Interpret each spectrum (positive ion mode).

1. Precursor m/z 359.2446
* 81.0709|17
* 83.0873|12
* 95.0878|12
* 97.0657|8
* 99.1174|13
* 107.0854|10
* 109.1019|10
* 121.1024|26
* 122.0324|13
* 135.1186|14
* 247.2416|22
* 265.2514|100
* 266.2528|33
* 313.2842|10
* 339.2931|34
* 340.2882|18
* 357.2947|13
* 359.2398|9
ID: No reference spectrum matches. Formula: undetermined. Small ions: 109.1019 C8H13+, 107.0854 C8H11+, 99.1174 C7H15+. Observed at 581 s.

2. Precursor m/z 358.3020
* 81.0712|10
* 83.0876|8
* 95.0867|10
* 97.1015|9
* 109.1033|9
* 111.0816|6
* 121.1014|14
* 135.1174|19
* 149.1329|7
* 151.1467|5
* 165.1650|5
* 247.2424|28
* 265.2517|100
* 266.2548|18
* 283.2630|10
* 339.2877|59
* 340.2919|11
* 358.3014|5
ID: Tentatively the lipid MG 18:1 (C21H40O4, [M+H]+). What was isolated is the M+1 isotope of that ion. Observed at 584 s.

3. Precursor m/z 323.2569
* 95.0858|23 [C7H11+]
* 99.0802|28 [C6H11O+]
* 133.1008|40 [C10H13+ (C10H22O3 lost)]
* 135.0814|14 [C9H11O+ (C11H24O2 lost)]
* 146.9843|12
* 147.1255|14
* 151.1124|25 [C10H15O+ (C10H20O2 lost)]
* 161.1331|37 [C12H17+ (C8H18O3 lost)]
* 165.1343|12
* 183.1349|12
* 194.1301|11 [C12H18O2+•]
* 233.2251|14
* 262.2262|14
* 277.2171|100 [C18H29O2+ (C2H6O lost)]
* 279.2303|47
* 280.2384|24
* 321.2359|39
* 323.2607|40 [C20H35O3+ (precursor)]
ID: Ion formula probably C20H35O3+. Observed at 589 s.

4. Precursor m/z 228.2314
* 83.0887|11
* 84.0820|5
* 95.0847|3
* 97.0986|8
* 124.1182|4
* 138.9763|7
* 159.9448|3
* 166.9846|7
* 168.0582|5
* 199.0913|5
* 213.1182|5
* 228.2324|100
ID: Ion formula probably C14H30NO+. This scan alone may not settle the call. Observed at 590 s.

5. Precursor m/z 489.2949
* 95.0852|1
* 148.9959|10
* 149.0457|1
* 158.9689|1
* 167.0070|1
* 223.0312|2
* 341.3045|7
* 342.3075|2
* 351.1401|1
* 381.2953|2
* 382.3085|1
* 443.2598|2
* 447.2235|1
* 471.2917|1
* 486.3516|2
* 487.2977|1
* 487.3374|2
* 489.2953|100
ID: Ion formula probably C23H47NaO7P+. This scan alone may not settle the call. Observed at 621 s.

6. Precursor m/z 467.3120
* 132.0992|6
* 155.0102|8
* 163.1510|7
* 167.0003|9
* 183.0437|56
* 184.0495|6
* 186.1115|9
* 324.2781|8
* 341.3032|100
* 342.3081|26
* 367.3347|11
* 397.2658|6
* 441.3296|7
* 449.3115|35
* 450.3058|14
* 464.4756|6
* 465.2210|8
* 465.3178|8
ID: Ion formula probably C23H48O7P+. This scan alone may not settle the call. Observed at 649 s.

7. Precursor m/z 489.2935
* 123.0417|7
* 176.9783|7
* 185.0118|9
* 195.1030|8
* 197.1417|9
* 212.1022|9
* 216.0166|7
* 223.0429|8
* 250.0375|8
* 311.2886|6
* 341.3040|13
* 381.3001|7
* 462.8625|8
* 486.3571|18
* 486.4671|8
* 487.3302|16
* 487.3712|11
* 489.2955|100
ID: Ion formula probably C23H47NaO7P+. This ion alone may not settle the call. Observed at 654 s.

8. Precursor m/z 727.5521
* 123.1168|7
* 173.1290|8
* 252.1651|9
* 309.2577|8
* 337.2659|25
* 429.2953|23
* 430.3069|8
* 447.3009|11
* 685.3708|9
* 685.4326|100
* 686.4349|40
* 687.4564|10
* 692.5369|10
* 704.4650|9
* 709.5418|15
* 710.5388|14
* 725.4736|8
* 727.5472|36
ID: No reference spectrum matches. Formula: undetermined. Losses from the precursor: H2O to 709.5418. Small ions: 173.1290 C8H17N2O2+, 123.1168 C9H15+. Observed at 670 s.

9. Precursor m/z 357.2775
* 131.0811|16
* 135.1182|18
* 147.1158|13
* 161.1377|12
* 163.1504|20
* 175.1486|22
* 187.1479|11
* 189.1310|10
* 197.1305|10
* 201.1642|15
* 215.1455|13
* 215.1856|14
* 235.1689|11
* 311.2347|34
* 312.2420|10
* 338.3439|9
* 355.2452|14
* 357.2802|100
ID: Ion formula probably C24H37O2+. Observed at 680 s.

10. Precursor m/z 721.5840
* 124.9985|6 [C4HN2O3+]
* 163.1124|4 [C11H15O+]
* 184.0726|100 [C5H15NO4P+]
* 185.0758|7
* 264.2719|5
* 313.2733|20 [C19H37O3+]
* 337.2536|6 [C24H33O+]
* 538.5187|13 [C34H68NO3+ (C5H14NO4P lost)]
* 539.5168|5
* 556.5323|27 [C34H70NO4+ (C5H12NO3P lost)]
* 557.5349|14
* 667.5291|12 [C39H74NO5P+•]
* 668.5397|5 [C39H75NO5P+ (2 H2O + NH3 lost)]
* 685.4294|13
* 685.5351|9
* 686.5439|8
* 718.5190|7
* 721.5843|33 [C39H82N2O7P+ (precursor)]
ID: Probably SM 34:0;O3, C39H81N2O7P, as [M+H]+. Observed at 723 s.

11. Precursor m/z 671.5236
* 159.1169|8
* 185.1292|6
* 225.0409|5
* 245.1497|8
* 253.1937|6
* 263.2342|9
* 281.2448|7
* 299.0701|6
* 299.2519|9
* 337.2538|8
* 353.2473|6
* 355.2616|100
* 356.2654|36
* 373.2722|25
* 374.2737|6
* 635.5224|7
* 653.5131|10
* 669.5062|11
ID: The ion is C42H71O6+. Observed at 729 s.

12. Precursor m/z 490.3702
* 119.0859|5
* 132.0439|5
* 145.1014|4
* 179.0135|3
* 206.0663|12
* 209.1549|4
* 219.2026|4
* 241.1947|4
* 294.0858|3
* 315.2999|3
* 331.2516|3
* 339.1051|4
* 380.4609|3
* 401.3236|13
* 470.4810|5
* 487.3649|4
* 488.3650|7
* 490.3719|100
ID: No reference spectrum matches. Formula: undetermined. Small ions: 145.1014 C11H13+, 119.0859 C9H11+. Observed at 733 s.

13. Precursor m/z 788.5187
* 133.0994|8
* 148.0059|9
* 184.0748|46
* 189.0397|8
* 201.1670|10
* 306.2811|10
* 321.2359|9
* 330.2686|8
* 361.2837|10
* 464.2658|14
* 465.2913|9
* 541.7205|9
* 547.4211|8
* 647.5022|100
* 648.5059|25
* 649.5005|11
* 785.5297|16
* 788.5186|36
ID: Ion formula probably C45H75NO8P+. Observed at 735 s.

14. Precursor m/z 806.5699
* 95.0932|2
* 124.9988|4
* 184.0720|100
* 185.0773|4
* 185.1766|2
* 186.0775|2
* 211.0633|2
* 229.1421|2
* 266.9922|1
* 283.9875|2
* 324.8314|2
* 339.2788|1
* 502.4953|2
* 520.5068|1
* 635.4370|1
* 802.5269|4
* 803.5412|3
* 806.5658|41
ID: The ion is C46H81NO8P+. Observed at 781 s.

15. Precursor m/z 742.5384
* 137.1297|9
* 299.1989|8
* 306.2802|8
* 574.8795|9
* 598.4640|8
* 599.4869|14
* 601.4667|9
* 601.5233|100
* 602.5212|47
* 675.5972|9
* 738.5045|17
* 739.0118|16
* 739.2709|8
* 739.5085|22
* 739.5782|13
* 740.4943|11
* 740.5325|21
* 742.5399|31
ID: The ion is C41H77NO8P+. Observed at 838 s.

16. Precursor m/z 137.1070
* 95.8952|6
* 109.0760|11 [C6H9N2+ (C2H4 lost)]
* 137.1083|100 [C8H13N2+ (precursor)]
ID: Likely formula C8H12N2 ([M+H]+, ion C8H13N2+). This scan alone may not settle the call. Observed at 869 s.
Possible structures for C8H12N2 [M+H]+ (probability): 3-buta-1,2,3-trienylpyrrolidin-3-amine, C=C=C=CC1(N)CCNC1 0.07; NCc1cccc(CN)c1 0.04; 2-methanimidoyl-3-methylidenecyclohexen-1-amine, C=C1CCCC(N)=C1C=N 0.03; not listed 0.86

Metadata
Species: Mus musculus
MS platform: maXis
Health: SI, NASH, obese
Treatment: high-fat diet
Time: 11 months
Method: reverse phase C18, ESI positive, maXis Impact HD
Extract: ethanol-water (9:1)
Antibiotics: none
Material: feces
Strain: C57Bl/6
Dataset: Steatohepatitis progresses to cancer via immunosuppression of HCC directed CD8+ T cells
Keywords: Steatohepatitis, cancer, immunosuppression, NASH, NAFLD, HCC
